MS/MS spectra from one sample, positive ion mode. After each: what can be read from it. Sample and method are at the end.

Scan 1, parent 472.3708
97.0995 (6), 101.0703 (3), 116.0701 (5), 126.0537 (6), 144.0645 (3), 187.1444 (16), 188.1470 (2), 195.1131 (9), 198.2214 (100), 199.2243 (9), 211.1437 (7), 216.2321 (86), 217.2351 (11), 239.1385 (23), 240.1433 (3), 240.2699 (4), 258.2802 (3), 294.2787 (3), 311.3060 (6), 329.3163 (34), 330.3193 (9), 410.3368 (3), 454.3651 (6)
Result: Candidate ion formulas, none certain: C25H50N3O5+ (score 0.18, explains 91%). Low-mass fragments fit 97.0995 C7H13+. RT = 10.1 min

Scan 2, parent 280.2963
95.0844 (71, C7H11+), 96.0879 (3), 97.1001 (6, C7H13+), 98.0954 (2), 109.1003 (32, C8H13+), 123.1163 (9, C9H15+), 137.1319 (3), 224.2372 (100, C15H30N+ (C4H8 lost)), 225.2408 (9), 266.2480 (7)
Result: C19H38N+; most likely C19H37N as [M+H]+. No structure assigned. A better scan would help confirm this. RT = 10.3 min

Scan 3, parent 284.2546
95.0844 (66, C7H11+), 96.0877 (5), 97.1001 (6, C7H13+), 109.1004 (29, C8H13+), 110.1031 (2), 111.1159 (2), 123.1163 (9, C9H15+), 128.1428 (2), 137.1320 (2), 224.2373 (100, C15H30N+ (C2H4O2 lost)), 225.2406 (14), 266.2482 (7, C17H32NO+ (H2O lost))
Result: Best ion formula, uncertain: C17H34NO2+. A better scan would help confirm this. RT = 10.4 min

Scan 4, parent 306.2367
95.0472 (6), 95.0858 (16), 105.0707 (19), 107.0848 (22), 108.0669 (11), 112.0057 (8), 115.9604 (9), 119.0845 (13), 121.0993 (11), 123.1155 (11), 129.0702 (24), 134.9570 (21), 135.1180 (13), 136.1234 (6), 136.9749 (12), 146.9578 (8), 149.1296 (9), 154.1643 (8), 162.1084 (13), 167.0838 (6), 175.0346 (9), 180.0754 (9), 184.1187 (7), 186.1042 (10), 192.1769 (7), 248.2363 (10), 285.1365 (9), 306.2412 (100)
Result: Best ion formula, uncertain: C17H33NNaO2+. Another ion of the same compound would help confirm this. RT = 10.4 min

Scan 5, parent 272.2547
97.1003 (5, C7H13+), 105.0689 (4), 111.1158 (3), 117.0693 (7), 131.0849 (3), 135.1167 (2), 167.0720 (6), 180.0813 (11), 181.0875 (3), 212.2372 (100, C14H30N+ (C2H4O2 lost)), 213.2400 (21), 214.2429 (2), 254.2480 (10, C16H32NO+ (H2O lost))
Result: Best ion formula, uncertain: C16H34NO2+. Another ion of the same compound would help confirm this. RT = 10.4 min

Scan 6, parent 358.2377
95.0839 (75, C7H11+), 96.0880 (11), 97.0996 (13, C7H13+), 100.1112 (18, C6H14N+), 104.0526 (26, C4H10NS+), 105.0687 (6, C8H9+), 109.1002 (50, C8H13+), 119.0851 (11, C9H11+), 121.1014 (9, C9H13+), 123.1163 (11, C9H15+), 130.0849 (11, C6H12NO2+), 132.1008 (100, C6H14NO2+), 132.1241 (6), 133.0331 (12), 133.1032 (15), 135.1163 (6, C10H15+), 150.0571 (29, C5H12NO2S+), 154.1228 (9, C9H16NO+), 183.1729 (6, C12H23O+), 189.1637 (9, C14H21+), 191.1799 (11, C14H23+), 220.0914 (7), 224.2368 (29, C15H30N+), 266.2457 (13, C17H32NO+ (C2H4O2S lost)), 292.2619 (6, C19H34NO+ (H2O2S lost)), 310.2354 (8, C18H32NO3+ (CH4S lost)), 310.2757 (9, C19H36NO2+ (OS lost)), 354.2443 (9)
Result: Best ion formula, uncertain: C19H36NO3S+. RT = 10.5 min

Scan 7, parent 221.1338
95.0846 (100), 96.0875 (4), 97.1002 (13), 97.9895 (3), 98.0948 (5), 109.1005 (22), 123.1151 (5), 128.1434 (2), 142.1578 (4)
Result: Candidate ion formulas, none certain: C14H21S+ (score 0.47, explains 56%). Low-mass fragments fit 97.1002 C7H13+. RT = 10.5 min

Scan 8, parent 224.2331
95.0479 (2), 95.0846 (100, C7H11+), 96.0871 (5), 97.1001 (7, C7H13+), 97.9910 (5), 98.0959 (8, C6H12N+), 107.0872 (2), 109.1003 (27, C8H13+), 110.1035 (3), 112.0062 (2), 112.1101 (3), 123.1162 (3), 142.1589 (5, C9H20N+ (C6H10 lost)), 153.1059 (2), 154.0052 (2), 156.1738 (3), 162.1049 (2), 191.0855 (2), 224.2371 (63, C15H30N+ precursor)
Result: Best ion formula, uncertain: C15H30N+. RT = 10.6 min

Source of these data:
Organism or sample type: Photorhabdus or Xenorhabdus
MS platform: impact
Preparation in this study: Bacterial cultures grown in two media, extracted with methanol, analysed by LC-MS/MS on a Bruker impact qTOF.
This injection: extract: methanol; method: Bruker impact qTOF LC-MS/MS; material: bacterial culture extract
Study: PhotoXeno Thai screen
Tags: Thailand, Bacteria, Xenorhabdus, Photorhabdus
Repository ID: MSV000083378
